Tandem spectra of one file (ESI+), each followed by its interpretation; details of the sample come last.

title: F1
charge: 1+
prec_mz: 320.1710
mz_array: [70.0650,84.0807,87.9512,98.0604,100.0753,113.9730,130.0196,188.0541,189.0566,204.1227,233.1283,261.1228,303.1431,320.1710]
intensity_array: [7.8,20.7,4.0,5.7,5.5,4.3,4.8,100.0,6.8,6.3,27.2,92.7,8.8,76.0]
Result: The ion is C15H22N5O3+. RT 0.4 min.
Annotated peaks: 70.0650: C4H8N+; 84.0807: C5H10N+; 98.0604: C5H8NO+; 100.0753: C5H10NO+; 233.1283: C13H17N2O2+ (C2H5N3O lost); 261.1228: C14H17N2O3+ (CH5N3 lost); 320.1710: C15H22N5O3+ precursor

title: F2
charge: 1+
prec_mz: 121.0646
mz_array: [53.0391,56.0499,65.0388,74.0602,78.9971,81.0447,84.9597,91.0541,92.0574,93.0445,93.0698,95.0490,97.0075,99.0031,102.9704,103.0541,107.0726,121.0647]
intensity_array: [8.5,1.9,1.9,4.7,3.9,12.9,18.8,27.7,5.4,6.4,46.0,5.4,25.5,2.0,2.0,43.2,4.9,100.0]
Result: The ion is C8H9O+. A better scan would help confirm this. RT 0.4 min.
Annotated peaks: 53.0391: C4H5+ (C4H4O lost); 65.0388: C5H5+ (C3H4O lost); 91.0541: C7H7+ (CH2O lost); 93.0698: C7H9+ (CO lost); 95.0490: C6H7O+ (C2H2 lost); 103.0541: C8H7+ (H2O lost); 121.0647: C8H9O+ precursor

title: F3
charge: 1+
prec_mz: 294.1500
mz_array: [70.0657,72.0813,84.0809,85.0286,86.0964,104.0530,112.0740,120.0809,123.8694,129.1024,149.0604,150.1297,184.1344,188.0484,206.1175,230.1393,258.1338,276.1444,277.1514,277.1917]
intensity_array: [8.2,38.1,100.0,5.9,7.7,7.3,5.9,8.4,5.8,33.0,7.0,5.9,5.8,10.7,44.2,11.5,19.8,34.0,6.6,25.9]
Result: Low-mass fragments fit 129.1024 C6H13N2O+, 120.0809 C8H10N+, 86.0964 C5H12N+, 85.0286 C4H5O2+, 84.0809 C5H10N+, 72.0813 C4H10N+. Possible markers: 84.0809 (lysine or pipecolate immonium). RT 0.4 min.

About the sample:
Sample origin: Rattus
Instrument: Q Exactive
Preparation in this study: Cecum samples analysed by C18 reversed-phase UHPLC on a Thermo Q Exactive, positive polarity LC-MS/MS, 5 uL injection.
Material: cecum
Method: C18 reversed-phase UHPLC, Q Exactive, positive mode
Title: SEED - Rat Cecum
Tags: SEED, CMI, rat, cecum
